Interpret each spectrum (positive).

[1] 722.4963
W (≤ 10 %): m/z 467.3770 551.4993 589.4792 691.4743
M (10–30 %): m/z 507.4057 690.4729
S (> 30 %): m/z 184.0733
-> C37H73NO10P+; most likely C37H72NO10P as [M+H]+. No structure assigned. Class: Glycerophospholipids. Confidence 0.95. Observed at 514 s.
Peak assignments: 690.4729 C36H69NO9P+ (CH4O lost); 507.4057 C31H55O5+; 184.0733 C5H15NO4P+

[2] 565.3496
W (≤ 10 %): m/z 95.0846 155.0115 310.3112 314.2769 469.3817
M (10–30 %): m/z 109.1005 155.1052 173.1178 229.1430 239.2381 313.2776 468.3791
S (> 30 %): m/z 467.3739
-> Likely the lipid PA 25:1;O (C28H53O9P, [M+H]+). This scan alone may not settle the call. Confidence 0.71. Observed at 518 s.
Peak assignments: 467.3739 C28H51O5+ (H3PO4 lost); 229.1430 C12H21O4+; 173.1178 C9H17O3+; 109.1005 C8H13+; 95.0846 C7H11+

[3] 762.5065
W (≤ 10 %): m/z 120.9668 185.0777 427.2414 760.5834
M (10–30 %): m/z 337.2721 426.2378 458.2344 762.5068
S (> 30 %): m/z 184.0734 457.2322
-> Ion formula C41H74NNaO8P+; adduct and structure open. Class: Glycerophospholipids. Confidence 0.93. Observed at 530 s.
Peak assignments: 762.5068 C41H74NNaO8P+ precursor; 457.2322 C21H39NaO7P+; 426.2378 C20H38NNaO5P+; 337.2721 C19H38NaO3+

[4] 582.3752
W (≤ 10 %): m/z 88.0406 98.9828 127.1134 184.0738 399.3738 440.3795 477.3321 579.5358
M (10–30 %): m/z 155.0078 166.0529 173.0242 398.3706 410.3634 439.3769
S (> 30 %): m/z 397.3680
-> Tentatively the lipid LPS 22:0 (C28H56NO9P, [M+H]+). Confidence 0.66. Observed at 531 s.
Peak assignments: 439.3769 C27H51O4+; 410.3634 C25H48NO3+; 397.3680 C25H49O3+; 184.0738 C5H15NO4P+

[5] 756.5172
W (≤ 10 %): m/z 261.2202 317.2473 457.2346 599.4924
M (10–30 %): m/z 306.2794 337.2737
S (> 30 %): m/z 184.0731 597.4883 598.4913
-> Tentatively the lipid PE 36:4;O (C41H74NO9P, [M+H]+). Confidence 0.60. Observed at 548 s.
Peak assignments: 597.4883 C39H65O4+; 457.2346 C23H38O7P+; 337.2737 C21H37O3+; 317.2473 C21H33O2+; 306.2794 C20H36NO+; 184.0731 C5H15NO4P+

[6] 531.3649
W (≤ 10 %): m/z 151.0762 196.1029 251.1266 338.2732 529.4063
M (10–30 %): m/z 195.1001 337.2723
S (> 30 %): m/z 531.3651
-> Tentative composition C30H52NaO6+. Observed at 557 s.
Peak assignments: 531.3651 C30H52NaO6+ precursor; 337.2723 C19H38NaO3+; 195.1001 C9H16NaO3+; 151.0762 C9H11O2+

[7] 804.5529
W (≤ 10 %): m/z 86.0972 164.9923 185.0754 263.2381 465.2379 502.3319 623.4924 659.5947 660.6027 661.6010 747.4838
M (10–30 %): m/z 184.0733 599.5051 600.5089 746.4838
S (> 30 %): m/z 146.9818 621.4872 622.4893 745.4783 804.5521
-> Tentatively the lipid PC 36:4 (C44H80NO8P, [M+Na]+). Confidence 0.50. Observed at 561 s.
Peak assignments: 804.5521 C44H80NNaO8P+ precursor; 745.4783 C41H71NaO8P+ (C3H9N lost); 660.6027 C43H80O4+•; 659.5947 C41H80NaO4+; 599.5051 C39H67O4+; 465.2379 C23H39NaO6P+; 164.9923 C2H7NaO5P+; 146.9818 C2H5NaO4P+; 86.0972 C5H12N+

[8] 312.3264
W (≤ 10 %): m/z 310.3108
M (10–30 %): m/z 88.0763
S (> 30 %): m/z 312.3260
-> C20H42NO+; most likely C20H41NO as [M+H]+. No structure assigned. Confidence 0.88. Observed at 564 s.
Peak assignments: 312.3260 C20H42NO+ precursor; 88.0763 C4H10NO+
Candidates for C20H41NO [M+H]+, with the chance of each: 4-hexadecylmorpholine, CCCCCCCCCCCCCCCCN1CCOCC1 0.20; not listed 0.80

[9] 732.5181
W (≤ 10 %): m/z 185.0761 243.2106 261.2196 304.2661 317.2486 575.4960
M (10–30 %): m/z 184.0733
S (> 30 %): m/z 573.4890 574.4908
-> Tentative composition C39H75NO9P+. Confidence 0.61. Observed at 569 s.
Peak assignments: 573.4890 C37H65O4+; 317.2486 C21H33O2+; 243.2106 C18H27+; 184.0733 C5H15NO4P+

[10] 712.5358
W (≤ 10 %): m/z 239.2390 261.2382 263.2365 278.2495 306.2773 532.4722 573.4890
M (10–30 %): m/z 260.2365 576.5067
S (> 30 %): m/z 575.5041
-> Tentatively the lipid HexCer 34:3;O3 (C40H73NO9, [M+H]+). Confidence 0.69. Observed at 574 s.
Peak assignments: 575.5041 C37H67O4+; 573.4890 C37H65O4+; 532.4722 C34H62NO3+; 263.2365 C18H31O+; 260.2365 C18H30N+

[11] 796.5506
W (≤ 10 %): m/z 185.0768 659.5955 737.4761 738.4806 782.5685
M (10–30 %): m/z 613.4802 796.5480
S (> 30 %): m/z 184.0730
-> Tentative composition C42H80NNaO9P+. Confidence 0.64. Observed at 579 s.
Peak assignments: 796.5480 C42H80NNaO9P+ precursor; 659.5955 C41H80NaO4+

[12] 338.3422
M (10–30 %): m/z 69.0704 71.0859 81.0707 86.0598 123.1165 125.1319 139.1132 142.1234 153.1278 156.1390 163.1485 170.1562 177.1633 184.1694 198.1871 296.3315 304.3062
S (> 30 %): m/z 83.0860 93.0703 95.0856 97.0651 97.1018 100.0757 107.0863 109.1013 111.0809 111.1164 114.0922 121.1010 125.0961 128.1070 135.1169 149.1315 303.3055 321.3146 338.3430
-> Tentatively the lipid FA 22:1 amide (C22H43NO, [M+H]+). Confidence 0.50. Observed at 585 s.
Peak assignments: 338.3430 C22H44NO+ precursor; 321.3146 C22H41O+ (NH3 lost); 303.3055 C22H39+ (H2O + NH3 lost); 296.3315 C20H42N+ (C2H2O lost); 184.1694 C11H22NO+; 177.1633 C13H21+; 163.1485 C12H19+; 156.1390 C9H18NO+; 153.1278 C10H17O+; 149.1315 C11H17+; 142.1234 C8H16NO+; 135.1169 C10H15+; 128.1070 C7H14NO+; 125.1319 C9H17+; 125.0961 C8H13O+; 123.1165 C9H15+; 121.1010 C9H13+; 114.0922 C6H12NO+; 111.1164 C8H15+; 111.0809 C7H11O+; 109.1013 C8H13+; 107.0863 C8H11+; 100.0757 C5H10NO+; 97.1018 C7H13+; 97.0651 C6H9O+; 95.0856 C7H11+; 93.0703 C7H9+; 86.0598 C4H8NO+; 83.0860 C6H11+; 81.0707 C6H9+; 71.0859 C5H11+; 69.0704 C5H9+

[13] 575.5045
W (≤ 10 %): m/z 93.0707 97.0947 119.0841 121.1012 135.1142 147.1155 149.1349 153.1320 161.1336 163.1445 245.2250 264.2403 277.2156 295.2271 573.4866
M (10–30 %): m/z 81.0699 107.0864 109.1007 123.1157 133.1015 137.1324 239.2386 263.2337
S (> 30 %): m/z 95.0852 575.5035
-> Tentative composition C37H67O4+. The call may need more than this one scan. Confidence 0.73. Observed at 590 s.
Peak assignments: 575.5035 C37H67O4+ precursor; 295.2271 C18H31O3+; 277.2156 C18H29O2+; 137.1324 C10H17+; 133.1015 C10H13+; 121.1012 C9H13+; 109.1007 C8H13+; 107.0864 C8H11+; 95.0852 C7H11+; 93.0707 C7H9+; 81.0699 C6H9+

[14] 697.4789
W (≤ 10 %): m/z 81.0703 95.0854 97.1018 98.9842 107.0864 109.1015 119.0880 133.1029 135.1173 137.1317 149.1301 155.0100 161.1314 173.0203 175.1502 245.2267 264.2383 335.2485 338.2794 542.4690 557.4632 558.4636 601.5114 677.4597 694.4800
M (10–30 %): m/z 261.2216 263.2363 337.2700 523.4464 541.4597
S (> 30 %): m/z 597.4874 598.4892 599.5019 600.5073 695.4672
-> Tentatively the lipid PA 36:4 (C39H69O8P, [M+H]+). Confidence 0.56. Observed at 593 s.
Peak assignments: 599.5019 C39H67O4+ (H3PO4 lost); 597.4874 C39H65O4+ (H5O4P lost); 541.4597 C36H61O3+; 263.2363 C18H31O+; 261.2216 C18H29O+; 245.2267 C18H29+; 173.0203 C3H10O6P+; 155.0100 C3H8O5P+; 137.1317 C10H17+; 135.1173 C10H15+; 109.1015 C8H13+; 107.0864 C8H11+; 98.9842 H4O4P+; 97.1018 C7H13+; 95.0854 C7H11+; 81.0703 C6H9+

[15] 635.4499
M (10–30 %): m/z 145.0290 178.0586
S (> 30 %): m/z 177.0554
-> [M+H]+ of C37H62O8; a weak lead is COc1cc(C=CC(=O)OCCCCCCCCCCCCCCCCCCCCCCCC(=O)OCC(O)CO)ccc1O or something close to it. Class: Cinnamic acids and derivatives. Confidence 0.52. Observed at 594 s.
Peak assignments: 177.0554 C10H9O3+; 145.0290 C9H5O2+
Candidates for C37H62O8 [M+H]+, with the chance of each: COc1cc(C=CC(=O)OCCCCCCCCCCCCCCCCCCCCCCCC(=O)OCC(O)CO)ccc1O 0.24; COc1cc(C=CC(=O)OCC(O)COC(=O)CCCCCCCCCCCCCCCCCCCCCCCO)ccc1O (in silico) 0.03; not listed 0.73

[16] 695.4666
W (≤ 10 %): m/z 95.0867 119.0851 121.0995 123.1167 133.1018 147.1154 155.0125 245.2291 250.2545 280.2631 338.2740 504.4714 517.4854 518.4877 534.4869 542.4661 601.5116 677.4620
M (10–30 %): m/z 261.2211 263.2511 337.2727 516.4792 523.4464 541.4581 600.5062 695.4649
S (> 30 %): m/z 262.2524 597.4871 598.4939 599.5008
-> Tentative composition C39H68O8P+. Observed at 596 s.

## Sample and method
Source given for the study: food metagenome
Mass spectrometer: maXis
Extract: ethanol-water (19:1)
Setting: solid material, frozen
Method: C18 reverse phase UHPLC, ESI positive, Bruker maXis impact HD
Food category: food_source_complex
Material: Grain_mixtures_zoo_foods_other_plant
Data set: GFOP - Food - Beverage - Data set 1
